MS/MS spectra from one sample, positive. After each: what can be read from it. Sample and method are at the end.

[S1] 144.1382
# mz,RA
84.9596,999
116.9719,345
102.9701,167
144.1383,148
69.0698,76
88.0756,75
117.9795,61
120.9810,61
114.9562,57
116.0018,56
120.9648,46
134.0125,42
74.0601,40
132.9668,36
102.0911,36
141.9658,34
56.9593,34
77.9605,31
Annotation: Best ion formula, uncertain: C8H18NO+. Some main peaks are unassigned, so the spectrum may be mixed. Observed at 9.3 min.

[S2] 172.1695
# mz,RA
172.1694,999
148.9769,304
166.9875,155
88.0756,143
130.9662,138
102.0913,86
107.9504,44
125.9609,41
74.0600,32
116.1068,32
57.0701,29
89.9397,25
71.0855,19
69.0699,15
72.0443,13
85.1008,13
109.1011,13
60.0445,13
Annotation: C10H22NO+; most likely C10H21NO as [M+H]+. No structure assigned. Observed at 9.6 min.

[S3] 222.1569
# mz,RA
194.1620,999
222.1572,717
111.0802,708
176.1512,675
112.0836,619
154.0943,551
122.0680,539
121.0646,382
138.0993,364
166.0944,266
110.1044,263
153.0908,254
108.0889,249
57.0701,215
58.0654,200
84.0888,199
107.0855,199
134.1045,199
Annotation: Ion formula C14H21O2+; adduct and structure open. The selected precursor is its M+1 isotope peak. Observed at 9.3 min.

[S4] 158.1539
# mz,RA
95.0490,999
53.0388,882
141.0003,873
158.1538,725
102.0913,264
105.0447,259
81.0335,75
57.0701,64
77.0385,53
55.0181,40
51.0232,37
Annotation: C9H20NO+; most likely C9H19NO as [M+H]+. No structure assigned. Some main peaks are unassigned, so the spectrum may be mixed. Observed at 9.5 min.

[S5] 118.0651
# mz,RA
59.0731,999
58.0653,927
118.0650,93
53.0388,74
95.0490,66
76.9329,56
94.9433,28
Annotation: Ion formula C8H8N+; adduct and structure open. Observed at 9.3 min.

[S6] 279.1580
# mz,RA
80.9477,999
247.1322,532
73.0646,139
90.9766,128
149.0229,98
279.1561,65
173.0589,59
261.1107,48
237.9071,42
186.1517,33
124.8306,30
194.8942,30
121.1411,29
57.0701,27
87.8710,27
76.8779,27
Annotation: Precursor loses CH4O to 247.1322. Fragments with one fitting formula: 73.0646 C4H9O+. Observed at 9.3 min.

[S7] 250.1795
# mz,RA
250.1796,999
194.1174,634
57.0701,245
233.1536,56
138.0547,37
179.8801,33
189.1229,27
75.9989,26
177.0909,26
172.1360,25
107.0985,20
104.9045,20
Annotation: Tentatively 3,5-ditert-butyl-4-hydroxybenzamide, CC(C)(C)c1cc(C(N)=O)cc(C(C)(C)C)c1O (C15H23NO2, [M+H]+). Observed at 9.5 min.
Chance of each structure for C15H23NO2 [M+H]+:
3,5-ditert-butyl-4-hydroxybenzamide, CC(C)(C)c1cc(C(N)=O)cc(C(C)(C)C)c1O: 0.60
2,3-ditert-butyl-4-hydroxybenzamide, CC(C)(C)c1c(O)ccc(C(N)=O)c1C(C)(C)C: 0.04
other: 0.36
Peak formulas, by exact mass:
250.1796: C15H24NO2+ precursor
233.1536: C15H21O2+ (loss of NH3)
194.1174: C11H16NO2+ (loss of C4H8)
177.0909: C11H13O2+ (loss of C4H11N)
138.0547: C7H8NO2+ (loss of C8H16)
57.0701: C4H9+ (loss of C11H15NO2)

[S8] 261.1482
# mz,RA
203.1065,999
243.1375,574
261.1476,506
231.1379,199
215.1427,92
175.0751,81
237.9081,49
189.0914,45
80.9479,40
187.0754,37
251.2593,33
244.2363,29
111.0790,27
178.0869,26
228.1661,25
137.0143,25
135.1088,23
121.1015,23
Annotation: C16H21O3+; most likely C16H20O3 as [M+H]+. No structure assigned. Observed at 9.3 min.
Peak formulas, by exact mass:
261.1476: C16H21O3+ precursor
243.1375: C16H19O2+ (loss of H2O)
231.1379: C15H19O2+ (loss of CH2O)
215.1427: C15H19O+ (loss of CH2O2)
203.1065: C13H15O2+ (loss of C3H6O)
189.0914: C12H13O2+ (loss of C4H8O)
175.0751: C11H11O2+ (loss of C5H10O)

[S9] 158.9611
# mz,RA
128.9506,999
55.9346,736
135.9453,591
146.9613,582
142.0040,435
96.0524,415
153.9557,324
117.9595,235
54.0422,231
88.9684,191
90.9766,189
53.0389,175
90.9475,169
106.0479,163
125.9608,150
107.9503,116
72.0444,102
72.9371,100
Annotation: Likely inorganic or metal-containing ion. Observed at 9.3 min.

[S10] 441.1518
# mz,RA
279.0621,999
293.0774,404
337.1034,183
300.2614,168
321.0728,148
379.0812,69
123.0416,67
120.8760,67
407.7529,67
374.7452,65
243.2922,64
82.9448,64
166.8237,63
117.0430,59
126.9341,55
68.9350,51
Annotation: Best ion formula, uncertain: C22H26NaO8+. Observed at 9.6 min.
Peak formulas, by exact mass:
337.1034: C18H18NaO5+ (loss of C4H8O3)
321.0728: C17H14NaO5+ (loss of C5H12O3)
293.0774: C16H14NaO4+ (loss of C6H12O4)
279.0621: C15H12NaO4+ (loss of C7H14O4)
123.0416: C5H8NaO2+

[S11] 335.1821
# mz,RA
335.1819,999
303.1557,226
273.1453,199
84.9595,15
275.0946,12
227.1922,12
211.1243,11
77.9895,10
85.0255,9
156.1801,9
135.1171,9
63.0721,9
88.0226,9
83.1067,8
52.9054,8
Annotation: Precursor loses CH4O to 303.1557. Ranked ion formulas (unconfirmed): C15H31N2O2S2+ (48% of fragment height). Observed at 9.4 min.

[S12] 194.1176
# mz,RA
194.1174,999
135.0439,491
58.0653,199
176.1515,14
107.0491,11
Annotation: [M]+ of C11H16NO2; a weak lead is (4-carboxyphenyl)methyl-trimethylazanium, C[N+](C)(C)Cc1ccc(C(=O)O)cc1 or something close to it. Observed at 9.2 min.
Chance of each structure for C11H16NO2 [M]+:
(4-carboxyphenyl)methyl-trimethylazanium, C[N+](C)(C)Cc1ccc(C(=O)O)cc1: 0.35
(3-carboxyphenyl)methyl-trimethylazanium, C[N+](C)(C)Cc1cccc(C(=O)O)c1: 0.06
other: 0.59
Peak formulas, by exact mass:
194.1174: C11H16NO2+ precursor
135.0439: C8H7O2+ (loss of C3H9N)
58.0653: C3H8N+ (loss of C8H8O2)

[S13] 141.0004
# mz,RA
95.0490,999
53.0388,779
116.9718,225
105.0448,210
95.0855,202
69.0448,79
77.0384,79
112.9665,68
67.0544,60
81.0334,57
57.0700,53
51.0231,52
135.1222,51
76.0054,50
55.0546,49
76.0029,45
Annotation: Ion formula C6H5O2S+; adduct and structure open. This ion alone may not settle the call. Some main peaks are unassigned, so the spectrum may be mixed. Observed at 9.4 min.

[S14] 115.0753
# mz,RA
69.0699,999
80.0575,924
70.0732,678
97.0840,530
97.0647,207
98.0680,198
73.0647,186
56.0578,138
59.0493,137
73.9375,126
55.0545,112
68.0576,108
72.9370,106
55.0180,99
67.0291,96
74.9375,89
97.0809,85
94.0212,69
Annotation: C6H11O2+; most likely C6H10O2 as [M+H]+. No structure assigned. Observed at 9.5 min.

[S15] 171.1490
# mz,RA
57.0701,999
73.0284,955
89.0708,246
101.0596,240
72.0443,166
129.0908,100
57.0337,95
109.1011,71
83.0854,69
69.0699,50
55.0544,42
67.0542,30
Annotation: Tentatively 3-Cyclohexyl-1,1-dimethylurea, CN(C)C(=O)NC1CCCCC1 (C9H18N2O, [M+H]+). Observed at 9.4 min.
Chance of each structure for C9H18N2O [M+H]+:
3-Cyclohexyl-1,1-dimethylurea, CN(C)C(=O)NC1CCCCC1: 0.54
N,N,4,4,6-pentamethyl-5,6-dihydro-1,3-oxazin-2-amine, CC1CC(C)(C)N=C(N(C)C)O1: 0.05
other: 0.41
Peak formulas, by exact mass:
109.1011: C8H13+ (loss of CH6N2O)
89.0708: C3H9N2O+ (loss of C6H10)
83.0854: C6H11+ (loss of C3H8N2O)
72.0443: C3H6NO+ (loss of C6H13N)
69.0699: C5H9+ (loss of C4H10N2O)
57.0701: C4H9+ (loss of C5H10N2O)
57.0337: C3H5O+ (loss of C6H14N2)
55.0544: C4H7+ (loss of C5H12N2O)

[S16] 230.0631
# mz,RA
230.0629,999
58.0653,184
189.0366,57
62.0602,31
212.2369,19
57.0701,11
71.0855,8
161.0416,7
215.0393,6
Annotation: Fragments with one fitting formula: 62.0602 C2H8NO+, 58.0653 C3H8N+. Ranked ion formulas (unconfirmed): C13H12NOS+ (90% of fragment height); C7H13NNaO6+ (90% of fragment height). If right, neutral C13H11NOS, [M+H]+. Observed at 9.3 min.

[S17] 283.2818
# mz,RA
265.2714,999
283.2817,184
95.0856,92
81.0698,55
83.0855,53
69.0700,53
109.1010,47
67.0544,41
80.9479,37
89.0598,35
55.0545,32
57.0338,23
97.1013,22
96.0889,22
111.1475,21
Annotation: Best ion formula, uncertain: C18H36NO+. The selected precursor is its M+1 isotope peak. Observed at 9.2 min.

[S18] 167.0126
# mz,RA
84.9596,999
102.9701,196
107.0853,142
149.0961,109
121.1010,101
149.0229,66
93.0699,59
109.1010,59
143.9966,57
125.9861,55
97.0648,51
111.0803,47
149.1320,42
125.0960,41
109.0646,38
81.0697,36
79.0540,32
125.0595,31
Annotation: Probably not a sample metabolite as such: calcium adduct ion, CaC5H7N2O2+. Observed at 9.5 min.

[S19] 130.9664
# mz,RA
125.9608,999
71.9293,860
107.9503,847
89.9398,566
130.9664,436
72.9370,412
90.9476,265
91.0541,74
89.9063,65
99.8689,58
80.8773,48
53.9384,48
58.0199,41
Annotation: Likely inorganic or metal-containing ion. Observed at 9.3 min.

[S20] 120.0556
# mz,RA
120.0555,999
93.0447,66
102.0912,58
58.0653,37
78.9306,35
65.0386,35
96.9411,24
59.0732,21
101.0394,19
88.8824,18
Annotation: Best ion formula, uncertain: C6H6N3+. The call may need more than this one scan. Observed at 9.4 min.

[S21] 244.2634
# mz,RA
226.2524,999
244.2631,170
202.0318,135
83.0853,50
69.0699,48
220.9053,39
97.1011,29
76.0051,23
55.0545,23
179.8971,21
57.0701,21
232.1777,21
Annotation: A weak lead: SPB 15:0;O, C15H33NO, [M+H]+. Observed at 9.3 min.
Peak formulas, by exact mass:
244.2631: C15H34NO+ precursor
226.2524: C15H32N+ (loss of H2O)
83.0853: C6H11+ (loss of C9H23NO)
69.0699: C5H9+ (loss of C10H25NO)

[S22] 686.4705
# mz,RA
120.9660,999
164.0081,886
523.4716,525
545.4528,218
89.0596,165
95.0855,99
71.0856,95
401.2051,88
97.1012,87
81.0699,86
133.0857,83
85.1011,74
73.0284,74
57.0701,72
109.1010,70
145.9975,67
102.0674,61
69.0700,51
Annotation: Ion formula C35H70NNaO8P+; adduct and structure open. Likely class: Glycerophospholipids. Observed at 9.6 min.
Peak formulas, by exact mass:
545.4528: C33H62NaO4+ (loss of C2H8NO4P)
523.4716: C33H63O4+ (loss of C2H7NNaO4P)
401.2051: C18H35NaO6P+
164.0081: C2H8NNaO4P+
145.9975: C2H6NNaO3P+
109.1010: C8H13+
97.1012: C7H13+
95.0855: C7H11+
85.1011: C6H13+
81.0699: C6H9+
73.0284: C3H5O2+
71.0856: C5H11+
69.0700: C5H9+
57.0701: C4H9+

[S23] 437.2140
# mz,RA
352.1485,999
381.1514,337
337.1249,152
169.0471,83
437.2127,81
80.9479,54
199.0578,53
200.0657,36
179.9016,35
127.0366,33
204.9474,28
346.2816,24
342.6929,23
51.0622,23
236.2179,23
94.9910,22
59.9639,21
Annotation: Best ion formula, uncertain: C21H34NaO8+. Observed at 9.4 min.
Peak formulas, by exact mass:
437.2127: C21H34NaO8+ precursor
381.1514: C17H26NaO8+ (loss of C4H8)
352.1485: C16H25NaO7+•
337.1249: C15H22NaO7+ (loss of C6H12O)
199.0578: C7H12NaO5+
169.0471: C6H10NaO4+

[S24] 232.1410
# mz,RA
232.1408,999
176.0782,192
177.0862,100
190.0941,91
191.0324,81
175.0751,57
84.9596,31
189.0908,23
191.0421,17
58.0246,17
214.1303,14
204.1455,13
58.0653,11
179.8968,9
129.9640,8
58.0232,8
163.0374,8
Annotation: Precursor loses C3H6 to 190.0941, C4H8 to 176.0782. Fragments with one fitting formula: 58.0653 C3H8N+. Observed at 9.4 min.

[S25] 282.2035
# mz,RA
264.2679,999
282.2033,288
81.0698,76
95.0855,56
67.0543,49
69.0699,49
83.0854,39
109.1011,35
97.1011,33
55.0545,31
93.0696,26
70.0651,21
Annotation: Fragments with one fitting formula: 81.0698 C6H9+. Observed at 9.2 min.

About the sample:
Species: Bacteroides thetaiotaomicron
Run details: treatment: alkyne palmitic acid; genotype: wild type; method: positive mode, data-dependent MS2; strain: VPI-5482
Study: Labeled B. thetaiotaomicron sphingolipids and host systems
